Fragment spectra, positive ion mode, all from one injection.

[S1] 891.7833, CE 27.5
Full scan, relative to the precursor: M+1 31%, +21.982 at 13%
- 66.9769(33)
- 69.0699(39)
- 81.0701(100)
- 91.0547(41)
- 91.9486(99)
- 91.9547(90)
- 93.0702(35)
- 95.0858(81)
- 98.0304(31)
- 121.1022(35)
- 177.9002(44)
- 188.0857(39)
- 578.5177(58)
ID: Ion formula probably C55H104NO7+. Class: Glycerolipids. The selected precursor is its M+1 isotope peak. RT 1140 s.

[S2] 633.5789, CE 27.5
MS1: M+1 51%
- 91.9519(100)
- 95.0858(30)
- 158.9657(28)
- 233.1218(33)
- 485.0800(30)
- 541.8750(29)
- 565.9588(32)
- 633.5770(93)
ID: Likely inorganic or metal-containing ion. RT 1141 s.

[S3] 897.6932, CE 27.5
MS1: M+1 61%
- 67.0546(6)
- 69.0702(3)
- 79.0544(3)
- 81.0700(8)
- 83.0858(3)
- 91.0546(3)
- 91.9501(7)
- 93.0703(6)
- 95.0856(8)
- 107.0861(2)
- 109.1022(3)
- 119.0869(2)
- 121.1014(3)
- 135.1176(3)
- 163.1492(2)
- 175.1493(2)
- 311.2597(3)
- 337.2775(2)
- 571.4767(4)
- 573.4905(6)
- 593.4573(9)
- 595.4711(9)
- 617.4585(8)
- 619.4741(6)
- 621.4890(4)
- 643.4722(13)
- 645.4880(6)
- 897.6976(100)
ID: Likely formula C57H94O6 ([M+Na]+, ion C57H94NaO6+). Class: Glycerolipids. This scan alone may not settle the call. RT 1142 s.
Peaks: m/z 897.6976 C57H94NaO6+ (precursor); m/z 571.4767 C37H63O4+; m/z 311.2597 C19H35O3+; m/z 175.1493 C13H19+; m/z 163.1492 C12H19+; m/z 135.1176 C10H15+; m/z 121.1014 C9H13+; m/z 119.0869 C9H11+; m/z 109.1022 C8H13+; m/z 107.0861 C8H11+; m/z 95.0856 C7H11+; m/z 93.0703 C7H9+; m/z 91.0546 C7H7+; m/z 83.0858 C6H11+; m/z 81.0700 C6H9+; m/z 79.0544 C6H7+; m/z 69.0702 C5H9+; m/z 67.0546 C5H7+

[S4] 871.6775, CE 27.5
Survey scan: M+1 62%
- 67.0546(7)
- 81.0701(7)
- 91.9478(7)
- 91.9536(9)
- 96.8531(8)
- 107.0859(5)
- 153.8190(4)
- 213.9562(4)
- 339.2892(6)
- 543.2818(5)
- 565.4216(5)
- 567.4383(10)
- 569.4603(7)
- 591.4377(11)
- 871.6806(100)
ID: Likely formula C55H92O6 ([M+Na]+, ion C55H92NaO6+). Class: Glycerolipids. This scan alone may not settle the call. RT 1142 s.
Peaks: m/z 871.6806 C55H92NaO6+ (precursor); m/z 591.4377 C37H60NaO4+; m/z 569.4603 C37H61O4+; m/z 565.4216 C35H58NaO4+; m/z 107.0859 C8H11+; m/z 81.0701 C6H9+; m/z 67.0546 C5H7+

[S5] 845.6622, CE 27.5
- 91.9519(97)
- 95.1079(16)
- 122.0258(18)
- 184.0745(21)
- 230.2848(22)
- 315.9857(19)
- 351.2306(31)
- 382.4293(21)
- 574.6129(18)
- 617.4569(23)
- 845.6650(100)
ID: Ion formula probably C53H90NaO6+. This ion alone may not settle the call. The spectrum may be mixed. RT 1142 s.

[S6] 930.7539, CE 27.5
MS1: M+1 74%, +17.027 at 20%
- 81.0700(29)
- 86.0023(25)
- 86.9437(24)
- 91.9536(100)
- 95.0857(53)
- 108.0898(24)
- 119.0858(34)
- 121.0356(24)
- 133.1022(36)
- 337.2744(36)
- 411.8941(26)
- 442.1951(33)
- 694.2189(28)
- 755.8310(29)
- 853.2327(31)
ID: Ion formula probably C60H100NO6+. RT 1143 s.

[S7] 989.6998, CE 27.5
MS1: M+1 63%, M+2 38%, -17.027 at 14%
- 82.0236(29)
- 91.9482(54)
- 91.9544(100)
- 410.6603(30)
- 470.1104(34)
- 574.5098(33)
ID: Ion formula probably C63H98KO6+. This ion alone may not settle the call. Some main peaks are unassigned, so the spectrum may be mixed. RT 1143 s.

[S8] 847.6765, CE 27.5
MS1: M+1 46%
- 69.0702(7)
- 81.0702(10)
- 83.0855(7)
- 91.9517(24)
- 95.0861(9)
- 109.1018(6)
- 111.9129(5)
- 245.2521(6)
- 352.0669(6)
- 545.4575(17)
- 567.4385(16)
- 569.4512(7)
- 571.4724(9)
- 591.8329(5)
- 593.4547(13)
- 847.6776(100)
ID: Composition C53H92NaO6+; not identified further. Class: Glycerolipids. This scan alone may not settle the call. RT 1144 s.
Peaks: m/z 847.6776 C53H92NaO6+ (precursor); m/z 109.1018 C8H13+; m/z 95.0861 C7H11+; m/z 83.0855 C6H11+; m/z 81.0702 C6H9+; m/z 69.0702 C5H9+

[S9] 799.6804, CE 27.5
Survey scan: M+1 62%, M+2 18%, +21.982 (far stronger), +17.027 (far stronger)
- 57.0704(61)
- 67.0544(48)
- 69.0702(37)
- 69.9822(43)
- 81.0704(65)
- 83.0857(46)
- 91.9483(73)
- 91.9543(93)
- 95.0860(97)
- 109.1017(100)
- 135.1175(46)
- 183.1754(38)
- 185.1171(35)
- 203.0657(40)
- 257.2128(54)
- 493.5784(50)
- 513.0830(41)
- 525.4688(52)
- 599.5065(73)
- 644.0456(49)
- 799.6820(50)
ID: Ion formula probably C51H91O6+. RT 1144 s.
Peaks: m/z 799.6820 C51H91O6+ (precursor); m/z 599.5065 C39H67O4+; m/z 525.4688 C36H61O2+; m/z 257.2128 C15H29O3+; m/z 185.1171 C10H17O3+; m/z 183.1754 C12H23O+; m/z 135.1175 C10H15+; m/z 109.1017 C8H13+; m/z 95.0860 C7H11+; m/z 83.0857 C6H11+; m/z 81.0704 C6H9+; m/z 69.0702 C5H9+; m/z 67.0544 C5H7+; m/z 57.0704 C4H9+

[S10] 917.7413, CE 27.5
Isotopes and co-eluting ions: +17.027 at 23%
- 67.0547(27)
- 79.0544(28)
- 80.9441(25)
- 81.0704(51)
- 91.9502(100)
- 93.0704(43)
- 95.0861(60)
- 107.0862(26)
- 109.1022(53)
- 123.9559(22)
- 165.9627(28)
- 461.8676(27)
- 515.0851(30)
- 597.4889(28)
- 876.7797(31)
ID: Ion formula probably C59H98NO6+. The selected precursor is its M+1 isotope peak. RT 1145 s.

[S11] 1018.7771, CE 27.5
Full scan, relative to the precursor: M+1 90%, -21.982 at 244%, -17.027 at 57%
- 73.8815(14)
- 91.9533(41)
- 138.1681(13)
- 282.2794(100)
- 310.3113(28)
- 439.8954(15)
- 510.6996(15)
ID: Ion formula probably C67H104NO6+. This scan alone may not settle the call. RT 1145 s.
Peaks: m/z 310.3113 C20H40NO+; m/z 282.2794 C18H36NO+

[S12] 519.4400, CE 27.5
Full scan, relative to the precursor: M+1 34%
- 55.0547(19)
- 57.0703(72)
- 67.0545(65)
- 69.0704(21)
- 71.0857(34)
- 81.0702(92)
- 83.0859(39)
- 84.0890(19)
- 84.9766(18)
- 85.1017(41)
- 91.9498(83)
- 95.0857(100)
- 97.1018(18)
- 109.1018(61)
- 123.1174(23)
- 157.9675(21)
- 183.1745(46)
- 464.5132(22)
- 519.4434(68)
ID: Likely formula C33H62O6 ([M+H-2H2O]+, ion C33H59O4+). Class: Glycerolipids. RT 1146 s.
Peaks: m/z 519.4434 C33H59O4+ (precursor); m/z 183.1745 C12H23O+; m/z 123.1174 C9H15+; m/z 109.1018 C8H13+; m/z 97.1018 C7H13+; m/z 95.0857 C7H11+; m/z 85.1017 C6H13+; m/z 83.0859 C6H11+; m/z 81.0702 C6H9+; m/z 71.0857 C5H11+; m/z 69.0704 C5H9+; m/z 67.0545 C5H7+; m/z 57.0703 C4H9+; m/z 55.0547 C4H7+

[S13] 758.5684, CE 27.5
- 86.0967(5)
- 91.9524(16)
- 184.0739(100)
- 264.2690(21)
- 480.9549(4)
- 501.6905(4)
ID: Probably PC 34:2, C42H80NO8P, as [M+H]+. The spectrum may be mixed. RT 1146 s.
Peaks: m/z 264.2690 C18H34N+; m/z 184.0739 C5H15NO4P+; m/z 86.0967 C5H12N+

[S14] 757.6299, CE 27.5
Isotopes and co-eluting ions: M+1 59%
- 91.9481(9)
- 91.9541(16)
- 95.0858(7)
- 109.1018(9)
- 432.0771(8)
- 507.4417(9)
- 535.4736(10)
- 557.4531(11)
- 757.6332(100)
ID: Ion formula probably C46H86NaO6+. Class: Glycerolipids. This scan alone may not settle the call. RT 1147 s.
Peaks: m/z 757.6332 C46H86NaO6+ (precursor); m/z 557.4531 C34H62NaO4+; m/z 109.1018 C8H13+; m/z 95.0858 C7H11+

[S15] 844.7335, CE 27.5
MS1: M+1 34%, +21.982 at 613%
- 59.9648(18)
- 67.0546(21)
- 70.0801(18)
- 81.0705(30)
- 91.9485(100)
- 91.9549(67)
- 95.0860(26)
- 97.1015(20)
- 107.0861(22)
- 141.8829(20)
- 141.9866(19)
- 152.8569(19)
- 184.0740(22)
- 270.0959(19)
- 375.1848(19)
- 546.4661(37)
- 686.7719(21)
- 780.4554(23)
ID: Small ions: 107.0861 C8H11+, 97.1015 C7H13+, 95.0860 C7H11+, 81.0705 C6H9+, 67.0546 C5H7+. RT 1147 s.

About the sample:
Acquired on: Thermo Q Exactive Orbitrap
Run type: pooled QC
Run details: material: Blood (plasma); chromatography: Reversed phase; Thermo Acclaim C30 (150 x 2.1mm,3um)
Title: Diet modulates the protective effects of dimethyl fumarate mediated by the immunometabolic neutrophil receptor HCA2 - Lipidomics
